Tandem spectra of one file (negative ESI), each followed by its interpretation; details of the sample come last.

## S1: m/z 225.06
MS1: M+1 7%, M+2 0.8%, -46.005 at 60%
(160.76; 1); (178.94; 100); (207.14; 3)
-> Ion formula probably C7H13O8-. A better scan would help confirm this. Retention 1601 s. CE 35.

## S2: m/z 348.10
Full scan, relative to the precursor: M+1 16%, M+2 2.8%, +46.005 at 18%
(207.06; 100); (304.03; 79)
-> Tentatively Ampicillin, CC1(C)SC2C(NC(=O)C(N)c3ccccc3)C(=O)N2C1C(=O)O or a related isomer (C16H19N3O4S, [M-H]-). A better scan would help confirm this. Retention 1601 s. CE 35.
Candidates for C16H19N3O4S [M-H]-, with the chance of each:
  0.56 Ampicillin, CC1(C)SC2C(NC(=O)C(N)c3ccccc3)C(=O)N2C1C(=O)O
  0.06 CC1(C)SC2CN(NC(=O)Cc3ccccc3)C(=O)N2C1C(=O)O
  0.06 Penicillin T, CC1(C)SC2C(NC(=O)Cc3ccc(N)cc3)C(=O)N2C1C(=O)O
  0.04 cephradine, CC1=C(C(=O)O)N2C(=O)C(NC(=O)C(N)C3=CCC=CC3)C2SC1
  0.28 none of these

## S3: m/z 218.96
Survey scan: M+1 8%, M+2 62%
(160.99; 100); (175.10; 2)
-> Ion formula probably C8H5Cl2O3-. Retention 1601 s. CE 35.

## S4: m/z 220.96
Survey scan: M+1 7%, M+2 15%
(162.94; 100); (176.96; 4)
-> Ion formula probably C8H5Cl2O3-. The selected precursor is its M+2 isotope peak. Retention 1602 s. CE 35.

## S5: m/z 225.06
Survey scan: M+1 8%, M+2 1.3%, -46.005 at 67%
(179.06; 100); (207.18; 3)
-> Ion formula probably C7H13O8-. A better scan would help confirm this. Retention 1603 s. CE 35.

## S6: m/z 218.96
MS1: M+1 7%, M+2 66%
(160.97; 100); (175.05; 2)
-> Ion formula probably C8H5Cl2O3-. Retention 1603 s. CE 35.

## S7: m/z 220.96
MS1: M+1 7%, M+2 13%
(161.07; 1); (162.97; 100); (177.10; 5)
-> Tentatively 2,4-Dichlorophenoxyacetic acid, O=C(O)COc1ccc(Cl)cc1Cl or a related isomer (C8H6Cl2O3, [M-H]-). The selected precursor is its M+2 isotope peak. Retention 1603 s. CE 35.

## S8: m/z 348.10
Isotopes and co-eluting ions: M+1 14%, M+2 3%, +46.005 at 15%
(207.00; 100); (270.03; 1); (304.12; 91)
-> Ion formula probably C16H18N3O4S-. A better scan would help confirm this. Retention 1604 s. CE 35.

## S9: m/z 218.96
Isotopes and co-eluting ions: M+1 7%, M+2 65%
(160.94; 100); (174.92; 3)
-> Ion formula probably C8H5Cl2O3-. A better scan would help confirm this. Retention 1605 s. CE 35.

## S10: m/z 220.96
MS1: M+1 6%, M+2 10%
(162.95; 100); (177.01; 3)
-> Composition C8H5Cl2O3-; not identified further. The selected precursor is its M+2 isotope peak. Retention 1605 s. CE 35.

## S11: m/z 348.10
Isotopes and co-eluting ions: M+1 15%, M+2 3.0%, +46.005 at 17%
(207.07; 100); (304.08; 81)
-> Tentatively Ampicillin, CC1(C)SC2C(NC(=O)C(N)c3ccccc3)C(=O)N2C1C(=O)O or a related isomer (C16H19N3O4S, [M-H]-). A better scan would help confirm this. Retention 1606 s. CE 35.
Candidates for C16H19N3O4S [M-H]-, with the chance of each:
  0.56 Ampicillin, CC1(C)SC2C(NC(=O)C(N)c3ccccc3)C(=O)N2C1C(=O)O
  0.06 CC1(C)SC2CN(NC(=O)Cc3ccccc3)C(=O)N2C1C(=O)O
  0.06 Penicillin T, CC1(C)SC2C(NC(=O)Cc3ccc(N)cc3)C(=O)N2C1C(=O)O
  0.04 cephradine, CC1=C(C(=O)O)N2C(=O)C(NC(=O)C(N)C3=CCC=CC3)C2SC1
  0.28 none of these

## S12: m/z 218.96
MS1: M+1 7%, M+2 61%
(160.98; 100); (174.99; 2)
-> Ion formula probably C8H5Cl2O3-. Retention 1606 s. CE 35.

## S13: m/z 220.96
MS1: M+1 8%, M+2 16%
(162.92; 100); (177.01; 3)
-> Ion formula probably C8H5Cl2O3-. The selected precursor is its M+2 isotope peak. Retention 1607 s. CE 35.

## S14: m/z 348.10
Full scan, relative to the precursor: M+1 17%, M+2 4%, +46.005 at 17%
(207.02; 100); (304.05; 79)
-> Tentatively Ampicillin, CC1(C)SC2C(NC(=O)C(N)c3ccccc3)C(=O)N2C1C(=O)O or a related isomer (C16H19N3O4S, [M-H]-). A better scan would help confirm this. Retention 1608 s. CE 35.
Candidates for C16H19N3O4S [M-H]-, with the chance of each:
  0.68 Ampicillin, CC1(C)SC2C(NC(=O)C(N)c3ccccc3)C(=O)N2C1C(=O)O
  0.03 Penicillin T, CC1(C)SC2C(NC(=O)Cc3ccc(N)cc3)C(=O)N2C1C(=O)O
  0.29 none of these

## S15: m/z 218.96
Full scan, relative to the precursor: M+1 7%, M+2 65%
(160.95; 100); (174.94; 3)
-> Ion formula probably C8H5Cl2O3-. A better scan would help confirm this. Retention 1608 s. CE 35.

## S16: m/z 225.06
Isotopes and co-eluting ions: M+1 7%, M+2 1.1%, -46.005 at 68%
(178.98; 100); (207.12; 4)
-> Ion formula probably C7H13O8-. Retention 1608 s. CE 35.

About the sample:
Listed for the study as a whole: Jatropha curcas, blank sample
MS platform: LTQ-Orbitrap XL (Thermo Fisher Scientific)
This injection: isolate: KDRI2022_SE15_JC0004; dev stage: stage 4; tissue: fruit
Dataset: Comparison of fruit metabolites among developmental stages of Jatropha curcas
